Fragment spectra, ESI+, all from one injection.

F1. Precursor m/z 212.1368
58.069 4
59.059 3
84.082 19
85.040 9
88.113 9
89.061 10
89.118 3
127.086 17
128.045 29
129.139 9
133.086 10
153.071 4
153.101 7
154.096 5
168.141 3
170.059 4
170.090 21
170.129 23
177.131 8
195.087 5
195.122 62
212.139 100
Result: Precursor loses C3H6 to 170.090. By mass alone: 170.129 C8H16N3O+, 129.139 C7H17N2+, 88.113 C5H14N+. No confident formula. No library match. Eluted at 13.0 min.

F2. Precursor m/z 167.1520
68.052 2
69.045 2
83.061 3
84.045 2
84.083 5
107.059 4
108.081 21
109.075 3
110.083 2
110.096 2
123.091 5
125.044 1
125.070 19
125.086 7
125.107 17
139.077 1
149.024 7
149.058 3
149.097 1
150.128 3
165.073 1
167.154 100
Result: By mass alone: 123.091 C7H11N2+. No confident formula. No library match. Eluted at 14.3 min.

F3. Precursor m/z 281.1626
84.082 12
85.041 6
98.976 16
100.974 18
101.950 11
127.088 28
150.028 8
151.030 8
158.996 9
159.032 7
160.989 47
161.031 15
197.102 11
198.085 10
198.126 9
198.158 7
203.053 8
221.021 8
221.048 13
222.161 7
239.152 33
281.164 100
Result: Precursor loses C2H2O to 239.152. By mass alone: 127.088 C6H11N2O+. No confident formula. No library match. Eluted at 15.3 min.

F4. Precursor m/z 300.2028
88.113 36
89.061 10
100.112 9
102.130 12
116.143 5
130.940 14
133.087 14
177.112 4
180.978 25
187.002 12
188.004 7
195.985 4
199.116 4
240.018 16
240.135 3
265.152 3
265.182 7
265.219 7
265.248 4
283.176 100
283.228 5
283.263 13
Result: Precursor loses NH3 to 283.176. By mass alone: 116.143 C7H18N+, 100.112 C6H14N+. No confident formula. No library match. Eluted at 16.0 min.

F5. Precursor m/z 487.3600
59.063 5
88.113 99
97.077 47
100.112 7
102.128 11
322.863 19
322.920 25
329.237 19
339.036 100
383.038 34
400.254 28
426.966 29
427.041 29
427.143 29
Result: By mass alone: 102.128 C6H16N+, 100.112 C6H14N+, 97.077 C5H9N2+, 88.113 C5H14N+. No confident formula. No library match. Eluted at 16.5 min.

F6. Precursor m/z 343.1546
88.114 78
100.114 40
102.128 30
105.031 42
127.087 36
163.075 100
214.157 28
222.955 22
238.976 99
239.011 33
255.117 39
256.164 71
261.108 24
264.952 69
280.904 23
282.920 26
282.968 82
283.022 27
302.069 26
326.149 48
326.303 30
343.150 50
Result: Tentative composition C20H23O5+. Much of the strong signal is not assigned to this ion. Eluted at 16.6 min.

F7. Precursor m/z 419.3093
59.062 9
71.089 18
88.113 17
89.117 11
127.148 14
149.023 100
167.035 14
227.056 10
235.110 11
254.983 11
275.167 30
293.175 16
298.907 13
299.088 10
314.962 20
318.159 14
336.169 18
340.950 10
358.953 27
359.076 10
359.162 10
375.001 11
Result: By mass alone: 127.148 C9H19+. No confident formula. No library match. Eluted at 16.6 min.

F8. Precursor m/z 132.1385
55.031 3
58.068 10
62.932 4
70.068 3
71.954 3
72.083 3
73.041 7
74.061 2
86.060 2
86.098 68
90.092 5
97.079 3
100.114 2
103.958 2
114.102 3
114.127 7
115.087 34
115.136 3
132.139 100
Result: Tentative composition C7H18NO+. The call may need more than this one scan. Eluted at 18.4 min.

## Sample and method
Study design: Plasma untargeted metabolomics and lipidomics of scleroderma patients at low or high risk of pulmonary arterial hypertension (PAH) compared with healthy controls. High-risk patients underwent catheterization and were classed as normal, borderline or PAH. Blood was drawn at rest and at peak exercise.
Run type: pooled QC
Method: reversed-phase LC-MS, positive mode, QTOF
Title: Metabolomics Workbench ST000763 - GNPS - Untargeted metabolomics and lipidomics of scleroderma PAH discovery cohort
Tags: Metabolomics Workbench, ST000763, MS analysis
